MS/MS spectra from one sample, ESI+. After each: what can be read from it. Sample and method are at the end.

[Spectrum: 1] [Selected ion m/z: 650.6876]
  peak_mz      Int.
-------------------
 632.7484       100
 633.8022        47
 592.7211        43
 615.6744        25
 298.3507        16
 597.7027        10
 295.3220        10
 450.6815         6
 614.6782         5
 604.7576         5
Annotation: Likely inorganic or metal-containing ion. Estimated probability 0.65. RT 4162 s.

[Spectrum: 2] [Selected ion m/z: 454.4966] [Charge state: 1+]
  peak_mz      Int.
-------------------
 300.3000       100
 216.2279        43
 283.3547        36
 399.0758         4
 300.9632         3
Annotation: Ion formula C30H64NO+; adduct and structure open. This scan alone may not settle the call. Some main peaks are unassigned, so the spectrum may be mixed. RT 4190 s.

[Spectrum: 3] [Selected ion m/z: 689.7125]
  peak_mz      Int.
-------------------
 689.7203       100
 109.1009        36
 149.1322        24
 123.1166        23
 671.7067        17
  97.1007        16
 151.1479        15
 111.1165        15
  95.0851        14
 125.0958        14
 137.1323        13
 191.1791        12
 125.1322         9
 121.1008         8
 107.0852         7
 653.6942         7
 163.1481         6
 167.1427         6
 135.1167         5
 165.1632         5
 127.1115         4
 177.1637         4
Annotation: Mass differences fit 2 H2O to 653.6942. Formula candidates: C47H93O2+ (100% of fragment height). The first would be C47H92O2 as [M+H]+. Assuming C47H93O2+: main product ions: 671.7067 C47H91O+, 653.6942 C47H89+, 191.1791 C14H23+, 177.1637 C13H21+, 167.1427 C11H19O+, 165.1632 C12H21+, 163.1481 C12H19+, 151.1479 C11H19+, 149.1322 C11H17+, 137.1323 C10H17+, 135.1167 C10H15+, 127.1115 C8H15O+, 125.1322 C9H17+, 125.0958 C8H13O+, 123.1166 C9H15+, 121.1008 C9H13+, 111.1165 C8H15+, 109.1009 C8H13+, 107.0852 C8H11+, 97.1007 C7H13+, 95.0851 C7H11+. RT 4203 s.

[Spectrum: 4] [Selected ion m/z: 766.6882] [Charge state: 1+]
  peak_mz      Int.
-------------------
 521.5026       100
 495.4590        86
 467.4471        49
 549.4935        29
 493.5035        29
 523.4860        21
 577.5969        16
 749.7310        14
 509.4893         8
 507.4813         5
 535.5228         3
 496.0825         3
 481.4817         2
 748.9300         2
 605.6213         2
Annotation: Ion formula C47H92NO6+; adduct and structure open. RT 4175 s.

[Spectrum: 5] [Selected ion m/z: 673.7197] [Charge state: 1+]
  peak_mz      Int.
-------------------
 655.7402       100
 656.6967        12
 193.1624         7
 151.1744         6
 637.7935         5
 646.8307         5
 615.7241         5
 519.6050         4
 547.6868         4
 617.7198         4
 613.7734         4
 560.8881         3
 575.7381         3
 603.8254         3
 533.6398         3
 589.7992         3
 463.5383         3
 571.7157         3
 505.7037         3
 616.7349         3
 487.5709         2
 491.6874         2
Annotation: Likely inorganic or metal-containing ion. Estimated probability 0.65. RT 4203 s.

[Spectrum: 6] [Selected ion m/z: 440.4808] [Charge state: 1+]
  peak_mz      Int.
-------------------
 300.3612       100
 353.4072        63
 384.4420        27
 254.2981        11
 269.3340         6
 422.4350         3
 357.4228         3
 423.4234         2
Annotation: Ion formula C29H62NO+; adduct and structure open. This scan alone may not settle the call. RT 4207 s.

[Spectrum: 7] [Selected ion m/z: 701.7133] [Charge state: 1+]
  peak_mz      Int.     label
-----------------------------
 109.1009       100  C8H13+
 123.1166        90  C9H15+
 137.1322        70 C10H17+
  95.0851        66  C7H11+
 113.0593        66 C6H9O2+
 151.1478        56 C11H19+
  97.1007        46  C7H13+
 155.1064        43 C9H15O2+
 111.1165        36  C8H15+
 137.0958        33 C9H13O+
 165.1636        29 C12H21+
 123.0802        26 C8H11O+
 125.1321        24  C9H17+
 121.1011        24  C9H13+
 151.1116        24 C10H15O+
 683.7088        23
 165.1270        20 C11H17O+
 179.1425        18 C12H19O+
 127.0751        18 C7H11O2+
 149.1321        17 C11H17+
 193.1582        17 C13H21O+
 169.1222        16 C10H17O2+
Annotation: Best ion formula, uncertain: C48H93O2+. This scan alone may not settle the call. Estimated probability 0.80. RT 4194 s.
Candidates for C48H92O2 [M+H]+, with the chance of each: triacontyl (9Z,12Z)-octadeca-9,12-dienoate, CCCCCC=CCC=CCCCCCCCC(=O)OCCCCCCCCCCCCCCCCCCCCCCCCCCCCCC: 0.06 | [(9Z,12Z)-octadeca-9,12-dienyl] triacontanoate, CCCCCC=CCC=CCCCCCCCCOC(=O)CCCCCCCCCCCCCCCCCCCCCCCCCCCCC: 0.05 | [(Z)-triacont-21-enyl] (Z)-octadec-9-enoate, CCCCCCCCC=CCCCCCCCCCCCCCCCCCCCCOC(=O)CCCCCCCC=CCCCCCCCC: 0.03 | other: 0.86

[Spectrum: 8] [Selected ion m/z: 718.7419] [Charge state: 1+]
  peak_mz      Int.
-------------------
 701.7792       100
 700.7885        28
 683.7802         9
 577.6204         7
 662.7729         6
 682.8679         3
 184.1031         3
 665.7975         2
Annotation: Best ion formula, uncertain: C48H96NO2+. This scan alone may not settle the call. Some main peaks are unassigned, so the spectrum may be mixed. RT 4197 s.

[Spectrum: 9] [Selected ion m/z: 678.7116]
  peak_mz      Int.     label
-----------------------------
 678.7099       100 C45H92NO2+ precursor
 323.3301        24 C22H43O+
 660.7001        13 C45H90NO+ (loss of H2O)
 356.3878         2 C23H50NO+
 354.3725         2 C23H48NO+
 510.5597         1 C34H72NO+ (loss of C11H20O)
 338.3766         1 C23H48N+
 184.0728         1
 321.3143         1
 352.3921         1
 565.6074         1
 155.1178         1
 340.3600         1
Annotation: Best ion formula, uncertain: C45H92NO2+. Estimated probability 0.79. RT 4214 s.

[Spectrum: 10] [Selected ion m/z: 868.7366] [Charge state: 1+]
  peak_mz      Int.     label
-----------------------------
 549.5095       100
 851.7881        48
 597.5098        13
 595.5221        11
 569.4954         9
 623.5240         8 C38H71O6+
 285.2075         8
 547.5645         5
 267.2133         4
 851.1360         4
 833.7795         3
 603.5651         2
 550.2128         2
Annotation: Best ion formula, uncertain: C55H98NO6+. Estimated probability 0.79. RT 4189 s.

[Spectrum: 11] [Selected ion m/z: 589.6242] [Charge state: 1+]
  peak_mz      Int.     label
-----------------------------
 589.6293       100 C41H81O+ precursor
 123.1165        57  C9H15+
 109.1008        53  C8H13+
 151.1477        37 C11H19+
  95.0850        37  C7H11+
 137.1321        30 C10H17+
  97.1006        28  C7H13+
 111.1164        28  C8H15+
 165.1632        20 C12H21+
  99.0799        16 C6H11O+
 125.1320        13  C9H17+
 169.1585        10 C11H21O+
 193.1945         9 C14H25+
 141.1273         7 C9H17O+
 337.3448         7 C23H45O+
 379.3932         6 C26H51O+
 211.2050         6 C14H27O+
 183.1736         6 C12H23O+
 348.3605         6
 253.2514         6 C17H33O+
 127.1114         6 C8H15O+
 463.4851         6 C32H63O+ (loss of C9H18)
Annotation: Best ion formula, uncertain: C41H81O+. Estimated probability 0.52. RT 4191 s.

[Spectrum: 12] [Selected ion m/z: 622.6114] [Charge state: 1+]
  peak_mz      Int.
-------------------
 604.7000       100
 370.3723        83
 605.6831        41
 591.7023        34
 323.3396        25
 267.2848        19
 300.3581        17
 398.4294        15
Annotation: Best ion formula, uncertain: C40H80NO3+. RT 4189 s.

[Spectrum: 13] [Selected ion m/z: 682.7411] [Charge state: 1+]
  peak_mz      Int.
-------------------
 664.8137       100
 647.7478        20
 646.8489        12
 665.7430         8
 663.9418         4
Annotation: Likely inorganic or metal-containing ion. Estimated probability 0.80. RT 4166 s.

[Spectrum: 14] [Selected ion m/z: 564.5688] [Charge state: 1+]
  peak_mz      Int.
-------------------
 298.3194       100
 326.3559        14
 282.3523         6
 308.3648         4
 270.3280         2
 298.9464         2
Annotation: Best ion formula, uncertain: C37H74NO2+. This scan alone may not settle the call. Some main peaks are unassigned, so the spectrum may be mixed. RT 4165 s.

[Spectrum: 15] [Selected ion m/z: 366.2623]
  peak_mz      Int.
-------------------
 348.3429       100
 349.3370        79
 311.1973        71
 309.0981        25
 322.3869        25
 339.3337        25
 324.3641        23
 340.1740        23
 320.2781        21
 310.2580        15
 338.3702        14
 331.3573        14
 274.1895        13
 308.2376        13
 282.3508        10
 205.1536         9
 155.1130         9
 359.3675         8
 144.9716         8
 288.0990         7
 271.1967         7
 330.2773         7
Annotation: Best ion formula, uncertain: C21H36NO4+. RT 4191 s.

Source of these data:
Species: Homo sapiens
Acquired on: LTQ Orbitrap Velos
Method: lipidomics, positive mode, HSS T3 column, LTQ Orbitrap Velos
Time: 12 h
Material: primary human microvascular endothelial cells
Treatment: icMERS-CoV infection
Extract: MPLEx chloroform phase (lipids)
Data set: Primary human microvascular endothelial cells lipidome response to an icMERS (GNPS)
Tags: omics, lipidomics, MERS-CoV
Repository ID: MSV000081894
